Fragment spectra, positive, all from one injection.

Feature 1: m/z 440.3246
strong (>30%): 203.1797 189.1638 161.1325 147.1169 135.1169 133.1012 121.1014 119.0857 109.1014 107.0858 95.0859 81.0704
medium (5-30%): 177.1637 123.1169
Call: Ion formula C29H43O3+; adduct and structure open. What was isolated is the M+1 isotope of that ion. Confidence 0.96. RT = 341 s

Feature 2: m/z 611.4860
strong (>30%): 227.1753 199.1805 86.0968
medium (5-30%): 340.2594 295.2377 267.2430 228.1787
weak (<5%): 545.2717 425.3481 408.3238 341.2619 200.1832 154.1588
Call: Fragments with one fitting formula: 86.0968 C5H12N+. Often a marker: 86.0968 (leucine or isoleucine immonium); isomers are possible. RT = 343 s

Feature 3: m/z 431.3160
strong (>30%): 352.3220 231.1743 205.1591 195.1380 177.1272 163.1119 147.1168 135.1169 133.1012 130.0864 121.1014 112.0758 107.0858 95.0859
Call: Fragments with one fitting formula: 163.1119 C11H15O+, 147.1168 C11H15+, 133.1012 C10H13+, 130.0864 C6H12NO2+, 112.0758 C6H10NO+, 107.0858 C8H11+, 95.0859 C7H11+. RT = 346 s

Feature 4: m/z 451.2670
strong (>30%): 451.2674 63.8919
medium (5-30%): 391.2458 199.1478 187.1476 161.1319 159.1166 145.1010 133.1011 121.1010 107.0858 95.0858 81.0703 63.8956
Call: Fragments with one fitting formula: 159.1166 C12H15+, 145.1010 C11H13+, 133.1011 C10H13+, 107.0858 C8H11+, 95.0858 C7H11+, 81.0703 C6H9+. RT = 348 s

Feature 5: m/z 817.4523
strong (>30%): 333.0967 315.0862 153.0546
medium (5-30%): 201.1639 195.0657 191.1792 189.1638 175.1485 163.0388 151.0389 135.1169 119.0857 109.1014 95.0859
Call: Fragments with one fitting formula: 153.0546 C8H9O3+, 119.0857 C9H11+, 109.1014 C8H13+, 95.0859 C7H11+. RT = 349 s

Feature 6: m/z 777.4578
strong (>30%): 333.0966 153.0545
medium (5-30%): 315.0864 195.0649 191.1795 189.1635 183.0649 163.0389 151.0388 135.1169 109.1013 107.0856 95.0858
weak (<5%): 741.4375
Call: Fragments with one fitting formula: 153.0545 C8H9O3+, 109.1013 C8H13+, 107.0856 C8H11+, 95.0858 C7H11+. RT = 351 s

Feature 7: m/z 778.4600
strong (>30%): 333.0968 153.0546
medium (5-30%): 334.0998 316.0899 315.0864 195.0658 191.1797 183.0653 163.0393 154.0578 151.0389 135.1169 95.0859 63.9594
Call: Fragments with one fitting formula: 153.0546 C8H9O3+, 95.0859 C7H11+. RT = 352 s

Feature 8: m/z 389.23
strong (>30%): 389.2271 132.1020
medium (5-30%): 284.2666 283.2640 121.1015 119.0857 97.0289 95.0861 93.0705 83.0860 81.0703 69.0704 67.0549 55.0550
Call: Fragments with one fitting formula: 132.1020 C6H14NO2+, 119.0857 C9H11+, 97.0289 C5H5O2+, 95.0861 C7H11+, 93.0705 C7H9+, 83.0860 C6H11+, 81.0703 C6H9+, 69.0704 C5H9+, 67.0549 C5H7+. RT = 353 s

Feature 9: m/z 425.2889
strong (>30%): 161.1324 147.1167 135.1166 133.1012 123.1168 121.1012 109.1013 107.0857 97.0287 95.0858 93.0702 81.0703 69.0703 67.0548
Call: Fragments with one fitting formula: 161.1324 C12H17+, 147.1167 C11H15+, 133.1012 C10H13+, 123.1168 C9H15+, 109.1013 C8H13+, 107.0857 C8H11+, 97.0287 C5H5O2+, 95.0858 C7H11+, 93.0702 C7H9+, 81.0703 C6H9+, 69.0703 C5H9+, 67.0548 C5H7+. RT = 355 s

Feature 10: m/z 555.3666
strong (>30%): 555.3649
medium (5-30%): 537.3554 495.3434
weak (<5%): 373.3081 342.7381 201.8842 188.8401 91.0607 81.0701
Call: Fragments with one fitting formula: 81.0701 C6H9+. RT = 356 s

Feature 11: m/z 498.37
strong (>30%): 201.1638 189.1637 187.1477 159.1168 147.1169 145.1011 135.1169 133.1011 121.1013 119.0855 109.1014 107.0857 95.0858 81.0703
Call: Fragments with one fitting formula: 159.1168 C12H15+, 147.1169 C11H15+, 145.1011 C11H13+, 133.1011 C10H13+, 119.0855 C9H11+, 109.1014 C8H13+, 107.0857 C8H11+, 95.0858 C7H11+, 81.0703 C6H9+. RT = 358 s

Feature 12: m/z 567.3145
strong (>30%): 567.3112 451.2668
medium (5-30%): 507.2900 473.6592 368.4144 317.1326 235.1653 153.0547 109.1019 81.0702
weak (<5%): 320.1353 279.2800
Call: Fragments with one fitting formula: 153.0547 C8H9O3+, 109.1019 C8H13+, 81.0702 C6H9+. RT = 359 s

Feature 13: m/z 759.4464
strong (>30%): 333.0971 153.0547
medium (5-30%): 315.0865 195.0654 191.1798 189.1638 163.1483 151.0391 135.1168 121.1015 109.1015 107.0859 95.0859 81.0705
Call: Fragments with one fitting formula: 163.1483 C12H19+, 153.0547 C8H9O3+, 109.1015 C8H13+, 107.0859 C8H11+, 95.0859 C7H11+, 81.0705 C6H9+. RT = 360 s

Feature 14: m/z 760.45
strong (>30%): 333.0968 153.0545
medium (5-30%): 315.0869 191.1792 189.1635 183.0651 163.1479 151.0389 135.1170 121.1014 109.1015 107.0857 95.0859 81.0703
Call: Fragments with one fitting formula: 163.1479 C12H19+, 153.0545 C8H9O3+, 109.1015 C8H13+, 107.0857 C8H11+, 95.0859 C7H11+, 81.0703 C6H9+. RT = 361 s

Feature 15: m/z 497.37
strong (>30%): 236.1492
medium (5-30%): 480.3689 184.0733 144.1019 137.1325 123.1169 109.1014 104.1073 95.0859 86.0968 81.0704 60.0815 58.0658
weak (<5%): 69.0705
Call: Fragments with one fitting formula: 144.1019 C7H14NO2+, 137.1325 C10H17+, 123.1169 C9H15+, 109.1014 C8H13+, 104.1073 C5H14NO+, 95.0859 C7H11+, 86.0968 C5H12N+, 81.0704 C6H9+, 60.0815 C3H10N+, 58.0658 C3H8N+. Often a marker: 104.1073 (choline); isomers are possible. RT = 363 s

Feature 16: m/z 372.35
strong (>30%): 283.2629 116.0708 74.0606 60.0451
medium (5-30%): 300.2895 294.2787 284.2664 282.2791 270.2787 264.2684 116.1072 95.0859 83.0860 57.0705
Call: Fragments with one fitting formula: 116.1072 C6H14NO+, 116.0708 C5H10NO2+, 95.0859 C7H11+, 83.0860 C6H11+, 74.0606 C3H8NO+, 60.0451 C2H6NO+, 57.0705 C4H9+. RT = 363 s

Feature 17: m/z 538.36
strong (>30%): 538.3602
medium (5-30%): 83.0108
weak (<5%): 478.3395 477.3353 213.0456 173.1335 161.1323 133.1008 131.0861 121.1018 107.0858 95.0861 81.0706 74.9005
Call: Fragments with one fitting formula: 161.1323 C12H17+, 133.1008 C10H13+, 131.0861 C10H11+, 107.0858 C8H11+, 95.0861 C7H11+, 81.0706 C6H9+. RT = 369 s

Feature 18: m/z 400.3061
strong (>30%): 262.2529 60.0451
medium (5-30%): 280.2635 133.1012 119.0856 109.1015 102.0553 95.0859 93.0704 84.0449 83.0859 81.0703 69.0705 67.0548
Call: Fragments with one fitting formula: 133.1012 C10H13+, 119.0856 C9H11+, 109.1015 C8H13+, 102.0553 C4H8NO2+, 95.0859 C7H11+, 93.0704 C7H9+, 84.0449 C4H6NO+, 83.0859 C6H11+, 81.0703 C6H9+, 69.0705 C5H9+, 67.0548 C5H7+, 60.0451 C2H6NO+. Often a marker: 84.0449 (glutamate or glutamine fragment); isomers are possible. RT = 369 s

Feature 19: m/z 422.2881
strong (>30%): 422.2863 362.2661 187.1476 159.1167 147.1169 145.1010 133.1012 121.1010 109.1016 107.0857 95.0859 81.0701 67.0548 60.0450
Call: Fragments with one fitting formula: 159.1167 C12H15+, 147.1169 C11H15+, 145.1010 C11H13+, 133.1012 C10H13+, 109.1016 C8H13+, 107.0857 C8H11+, 95.0859 C7H11+, 81.0701 C6H9+, 67.0548 C5H7+, 60.0450 C2H6NO+. RT = 369 s

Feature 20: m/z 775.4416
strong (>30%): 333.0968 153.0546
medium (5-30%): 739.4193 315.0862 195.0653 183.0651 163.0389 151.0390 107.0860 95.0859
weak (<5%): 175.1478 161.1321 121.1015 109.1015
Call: Fragments with one fitting formula: 153.0546 C8H9O3+, 107.0860 C8H11+, 95.0859 C7H11+. RT = 370 s

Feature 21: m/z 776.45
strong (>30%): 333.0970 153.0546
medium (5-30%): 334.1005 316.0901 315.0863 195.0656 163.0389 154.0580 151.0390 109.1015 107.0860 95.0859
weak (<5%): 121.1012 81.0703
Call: Fragments with one fitting formula: 153.0546 C8H9O3+, 109.1015 C8H13+, 107.0860 C8H11+, 95.0859 C7H11+. RT = 370 s

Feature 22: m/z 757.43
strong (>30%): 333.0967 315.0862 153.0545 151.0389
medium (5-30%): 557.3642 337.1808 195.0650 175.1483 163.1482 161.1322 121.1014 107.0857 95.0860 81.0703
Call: Fragments with one fitting formula: 163.1482 C12H19+, 161.1322 C12H17+, 153.0545 C8H9O3+, 107.0857 C8H11+, 95.0860 C7H11+, 81.0703 C6H9+. RT = 371 s

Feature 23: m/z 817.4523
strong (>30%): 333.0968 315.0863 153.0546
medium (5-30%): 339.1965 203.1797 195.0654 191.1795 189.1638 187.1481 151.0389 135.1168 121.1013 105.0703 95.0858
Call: Fragments with one fitting formula: 153.0546 C8H9O3+, 105.0703 C8H9+, 95.0858 C7H11+. RT = 372 s

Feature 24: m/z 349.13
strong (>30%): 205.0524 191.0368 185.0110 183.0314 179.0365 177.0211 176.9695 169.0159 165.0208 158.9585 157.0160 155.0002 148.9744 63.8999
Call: Reads as nickel adduct ion (NiC18H27O3+). Confidence 0.73. RT = 372 s

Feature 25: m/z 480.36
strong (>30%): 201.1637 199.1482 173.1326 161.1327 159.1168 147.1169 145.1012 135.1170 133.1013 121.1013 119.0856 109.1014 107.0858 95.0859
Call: Fragments with one fitting formula: 173.1326 C13H17+, 161.1327 C12H17+, 159.1168 C12H15+, 147.1169 C11H15+, 145.1012 C11H13+, 133.1013 C10H13+, 119.0856 C9H11+, 109.1014 C8H13+, 107.0858 C8H11+, 95.0859 C7H11+. RT = 374 s

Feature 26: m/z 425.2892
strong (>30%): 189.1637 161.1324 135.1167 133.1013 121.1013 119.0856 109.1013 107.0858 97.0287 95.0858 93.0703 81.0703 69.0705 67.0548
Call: Fragments with one fitting formula: 161.1324 C12H17+, 133.1013 C10H13+, 119.0856 C9H11+, 109.1013 C8H13+, 107.0858 C8H11+, 97.0287 C5H5O2+, 95.0858 C7H11+, 93.0703 C7H9+, 81.0703 C6H9+, 69.0705 C5H9+, 67.0548 C5H7+. RT = 379 s

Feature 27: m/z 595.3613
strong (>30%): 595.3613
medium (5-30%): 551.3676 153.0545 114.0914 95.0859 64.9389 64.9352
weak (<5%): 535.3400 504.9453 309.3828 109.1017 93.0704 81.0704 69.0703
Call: Fragments with one fitting formula: 153.0545 C8H9O3+, 114.0914 C6H12NO+, 109.1017 C8H13+, 95.0859 C7H11+, 93.0704 C7H9+, 81.0704 C6H9+, 69.0703 C5H9+. RT = 379 s

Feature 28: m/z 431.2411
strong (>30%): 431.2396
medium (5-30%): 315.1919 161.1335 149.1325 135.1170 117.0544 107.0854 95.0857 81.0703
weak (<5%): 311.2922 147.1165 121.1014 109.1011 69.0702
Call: Fragments with one fitting formula: 149.1325 C11H17+, 147.1165 C11H15+, 117.0544 C5H9O3+, 109.1011 C8H13+, 107.0854 C8H11+, 95.0857 C7H11+, 81.0703 C6H9+, 69.0702 C5H9+. RT = 383 s

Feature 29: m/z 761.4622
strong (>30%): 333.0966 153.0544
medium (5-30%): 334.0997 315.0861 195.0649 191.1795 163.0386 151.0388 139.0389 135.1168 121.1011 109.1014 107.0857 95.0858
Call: Fragments with one fitting formula: 139.0389 C7H7O3+, 109.1014 C8H13+, 107.0857 C8H11+, 95.0858 C7H11+. RT = 384 s

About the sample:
Organism: Euphorbiaceae
Acquired on: Q-Exactive Plus
Preparation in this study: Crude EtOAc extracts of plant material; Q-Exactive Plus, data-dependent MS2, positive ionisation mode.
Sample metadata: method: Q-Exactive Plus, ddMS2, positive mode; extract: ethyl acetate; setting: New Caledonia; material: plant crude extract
Title: New Caledonian Euphorbiaceae part1
